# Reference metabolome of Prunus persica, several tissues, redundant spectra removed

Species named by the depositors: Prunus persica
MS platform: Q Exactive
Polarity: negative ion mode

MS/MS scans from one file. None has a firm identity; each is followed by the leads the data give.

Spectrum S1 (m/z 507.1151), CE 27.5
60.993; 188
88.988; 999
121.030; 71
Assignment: Tentative composition C23H23O13-.
Peak formulas, by exact mass: 121.030 C7H5O2-; 88.988 C2HO4-; 60.993 CHO3-

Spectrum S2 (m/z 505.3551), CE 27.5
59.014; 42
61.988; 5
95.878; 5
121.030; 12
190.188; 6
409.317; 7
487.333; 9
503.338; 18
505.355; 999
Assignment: Low-mass fragments fit 59.014 C2H3O2-. Candidate ion formulas, none certain: C30H49O6- (score 0.12, explains 53%). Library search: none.

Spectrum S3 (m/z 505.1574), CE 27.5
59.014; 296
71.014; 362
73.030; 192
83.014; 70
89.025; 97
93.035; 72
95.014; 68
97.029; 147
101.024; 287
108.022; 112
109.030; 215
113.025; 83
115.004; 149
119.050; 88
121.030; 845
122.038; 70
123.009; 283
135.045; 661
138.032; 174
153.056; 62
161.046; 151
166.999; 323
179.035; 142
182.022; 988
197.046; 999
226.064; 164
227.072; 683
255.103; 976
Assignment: Low-mass fragments fit 161.046 C6H9O5-, 153.056 C8H9O3-, 115.004 C4H3O4-, 113.025 C5H5O3-, 109.030 C6H5O2-, 101.024 C4H5O3-, 97.029 C5H5O2-, 95.014 C5H3O2-, 93.035 C6H5O-, 89.025 C3H5O3-, 83.014 C4H3O2-, 73.030 C3H5O2-, 71.014 C3H3O2-, 59.014 C2H3O2-. Candidate ion formulas, none certain: C21H29O14- (score 0.46, explains 100%); C22H33O9S2- (score 0.08, explains 100%). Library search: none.

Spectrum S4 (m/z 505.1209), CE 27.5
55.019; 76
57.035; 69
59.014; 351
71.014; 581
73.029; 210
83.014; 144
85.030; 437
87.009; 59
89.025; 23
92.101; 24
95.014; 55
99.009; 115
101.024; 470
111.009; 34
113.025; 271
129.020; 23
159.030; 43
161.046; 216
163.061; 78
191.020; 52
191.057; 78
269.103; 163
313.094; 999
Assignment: Candidate ion formulas, none certain: C20H25O15- (score 0.61, explains 100%); C21H21N4O11- (score 0.08, explains 100%). Top candidate: [M-H]- of C20H26O15. If C20H25O15-: assigned ions: 313.094 C14H17O8-, 269.103 C13H17O6-, 191.057 C7H11O6-, 191.020 C6H7O7-, 163.061 C6H11O5-, 161.046 C6H9O5-, 159.030 C6H7O5-, 113.025 C5H5O3-, 101.024 C4H5O3-, 99.009 C4H3O3-, 95.014 C5H3O2-, 87.009 C3H3O3-, 85.030 C4H5O2-, 83.014 C4H3O2-, 73.029 C3H5O2-, 71.014 C3H3O2-, 59.014 C2H3O2-, 57.035 C3H5O-, 55.019 C3H3O-. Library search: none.

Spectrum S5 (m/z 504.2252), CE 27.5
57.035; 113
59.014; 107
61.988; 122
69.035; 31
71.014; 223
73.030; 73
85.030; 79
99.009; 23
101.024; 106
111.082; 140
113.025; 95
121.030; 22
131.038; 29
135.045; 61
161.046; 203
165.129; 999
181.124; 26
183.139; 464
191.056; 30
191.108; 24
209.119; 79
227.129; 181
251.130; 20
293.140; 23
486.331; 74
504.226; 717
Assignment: Low-mass fragments fit 165.129 C11H17O-, 161.046 C6H9O5-, 113.025 C5H5O3-, 111.082 C7H11O-, 101.024 C4H5O3-, 85.030 C4H5O2-, 73.030 C3H5O2-, 71.014 C3H3O2-, 59.014 C2H3O2-, 57.035 C3H5O-. Candidate ion formulas, none certain: C26H34NO9- (score 0.27, explains 96%). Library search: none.

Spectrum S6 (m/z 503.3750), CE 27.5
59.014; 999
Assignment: Tentative composition C31H51O5-.
Peak formulas, by exact mass: 59.014 C2H3O2-
Ranked candidates for C31H52O5 [M-H]-: 14% 3-(Acetyloxy)-5-hydroxycholestan-6-yl acetate #, CC(=O)OC1CCC2(C)C3CCC4(C)C(C(C)CCCC(C)C)CCC4C3CC(OC(C)=O)C2(O)C1; 86% not listed

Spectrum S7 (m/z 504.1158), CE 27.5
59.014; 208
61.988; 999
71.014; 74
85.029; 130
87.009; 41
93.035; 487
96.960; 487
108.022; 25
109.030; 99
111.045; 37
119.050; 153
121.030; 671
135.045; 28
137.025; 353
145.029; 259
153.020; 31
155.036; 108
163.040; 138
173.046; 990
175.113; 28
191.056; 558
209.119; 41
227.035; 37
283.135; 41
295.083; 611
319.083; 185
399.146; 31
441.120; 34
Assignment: Low-mass fragments fit 155.036 C7H7O4-, 109.030 C6H5O2-, 93.035 C6H5O-, 85.029 C4H5O2-, 71.014 C3H3O2-, 59.014 C2H3O2-. Candidate ion formulas, none certain: C23H22NO12- (score 0.49, explains 93%). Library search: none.

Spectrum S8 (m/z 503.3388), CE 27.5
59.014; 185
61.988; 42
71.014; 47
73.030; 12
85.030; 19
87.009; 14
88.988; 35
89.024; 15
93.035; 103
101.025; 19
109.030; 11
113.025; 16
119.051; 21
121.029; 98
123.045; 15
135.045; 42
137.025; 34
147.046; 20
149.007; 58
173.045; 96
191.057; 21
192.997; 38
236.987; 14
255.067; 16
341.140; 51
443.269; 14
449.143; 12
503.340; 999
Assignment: Low-mass fragments fit 123.045 C7H7O2-, 113.025 C5H5O3-, 109.030 C6H5O2-, 101.025 C4H5O3-, 93.035 C6H5O-, 89.024 C3H5O3-, 87.009 C3H3O3-, 85.030 C4H5O2-, 73.030 C3H5O2-, 71.014 C3H3O2-, 59.014 C2H3O2-. Candidate ion formulas, none certain: C30H47O6- (score 0.34, explains 79%). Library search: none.

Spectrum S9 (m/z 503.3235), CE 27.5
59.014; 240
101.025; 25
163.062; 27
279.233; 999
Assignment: Low-mass fragments fit 59.014 C2H3O2-. Candidate ion formulas, none certain: C27H43N4O5- (score 0.48, explains 100%); C26H47O9- (score 0.20, explains 94%). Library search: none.

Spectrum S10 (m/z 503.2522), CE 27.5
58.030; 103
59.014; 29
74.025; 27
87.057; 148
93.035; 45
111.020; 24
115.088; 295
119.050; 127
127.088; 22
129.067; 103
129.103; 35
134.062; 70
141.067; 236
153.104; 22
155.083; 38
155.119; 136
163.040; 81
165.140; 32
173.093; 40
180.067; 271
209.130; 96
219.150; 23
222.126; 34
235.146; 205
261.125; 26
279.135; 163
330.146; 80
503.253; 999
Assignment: Low-mass fragments fit 173.093 C7H13N2O3-, 165.140 C10H17N2-, 155.119 C8H15N2O-, 155.083 C7H11N2O2-, 153.104 C8H13N2O-, 141.067 C6H9N2O2-, 129.103 C6H13N2O-, 129.067 C5H9N2O2-, 127.088 C6H11N2O-, 115.088 C5H11N2O-, 111.020 C4H3N2O2-, 93.035 C6H5O-, 87.057 C3H7N2O-, 74.025 C2H4NO2-, 59.014 C2H3O2-, 58.030 C2H4NO-. Candidate ion formulas, none certain: C23H40N2O8P- (score 0.24, explains 100%). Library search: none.

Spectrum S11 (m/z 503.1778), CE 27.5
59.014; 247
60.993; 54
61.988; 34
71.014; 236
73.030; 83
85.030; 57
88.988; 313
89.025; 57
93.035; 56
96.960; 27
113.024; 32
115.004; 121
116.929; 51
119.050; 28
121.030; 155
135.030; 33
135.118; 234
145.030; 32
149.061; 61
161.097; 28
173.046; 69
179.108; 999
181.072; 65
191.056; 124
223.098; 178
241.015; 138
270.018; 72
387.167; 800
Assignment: Candidate ion formulas, none certain: C22H31O13- (score 0.76, explains 100%). If C22H31O13-: peaks explained: 387.167 C18H27O9-, 223.098 C12H15O4-, 191.056 C7H11O6-, 181.072 C6H13O6-, 179.108 C11H15O2-, 173.046 C7H9O5-, 149.061 C9H9O2-, 135.118 C10H15-, 121.030 C7H5O2-, 115.004 C4H3O4-, 93.035 C6H5O-, 89.025 C3H5O3-, 88.988 C2HO4-, 85.030 C4H5O2-, 73.030 C3H5O2-, 71.014 C3H3O2-, 60.993 CHO3-, 59.014 C2H3O2-. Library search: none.

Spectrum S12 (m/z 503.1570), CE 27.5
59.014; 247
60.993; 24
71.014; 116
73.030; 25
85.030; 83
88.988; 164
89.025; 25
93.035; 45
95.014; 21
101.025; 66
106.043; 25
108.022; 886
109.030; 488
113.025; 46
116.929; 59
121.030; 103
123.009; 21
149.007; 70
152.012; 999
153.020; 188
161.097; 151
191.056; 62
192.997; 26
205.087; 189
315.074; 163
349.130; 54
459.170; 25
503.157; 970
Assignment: Low-mass fragments fit 109.030 C6H5O2-, 101.025 C4H5O3-, 85.030 C4H5O2-, 71.014 C3H3O2-, 59.014 C2H3O2-. Candidate ion formulas, none certain: C26H23N4O7- (score 0.17, explains 92%). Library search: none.

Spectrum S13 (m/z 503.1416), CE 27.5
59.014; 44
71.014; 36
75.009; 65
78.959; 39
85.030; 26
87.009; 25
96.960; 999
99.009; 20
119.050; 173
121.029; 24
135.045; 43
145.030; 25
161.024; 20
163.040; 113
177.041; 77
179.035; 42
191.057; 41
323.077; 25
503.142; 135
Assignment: Candidate ion formulas, none certain: C22H31O9S2- (score 0.83, explains 96%). Top candidate: [M-H]- of C22H32O9S2. If C22H31O9S2-: assigned ions: 179.035 C9H7O4-, 163.040 C9H7O3-, 135.045 C8H7O2-, 119.050 C8H7O-, 96.960 HO4S-, 75.009 C2H3O3-, 59.014 C2H3O2-. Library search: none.

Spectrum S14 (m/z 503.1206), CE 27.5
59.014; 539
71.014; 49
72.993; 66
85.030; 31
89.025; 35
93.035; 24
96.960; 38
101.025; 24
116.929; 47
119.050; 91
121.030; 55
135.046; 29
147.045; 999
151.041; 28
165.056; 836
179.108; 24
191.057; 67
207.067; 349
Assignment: Candidate ion formulas, none certain: C24H23O12- (score 0.55, explains 92%). Top candidate: [M-H]- of C24H24O12. If C24H23O12-: assigned ions: 207.067 C11H11O4-, 191.057 C7H11O6-, 165.056 C9H9O3-, 147.045 C9H7O2-, 121.030 C7H5O2-, 119.050 C8H7O-, 72.993 C2HO3-, 71.014 C3H3O2-, 59.014 C2H3O2-. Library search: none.

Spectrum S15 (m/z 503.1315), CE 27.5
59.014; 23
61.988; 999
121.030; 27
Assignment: Candidate ion formulas, none certain: C23H23N2O11- (score 0.29, explains 90%); C24H27N2O6S2- (score 0.28, explains 95%). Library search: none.
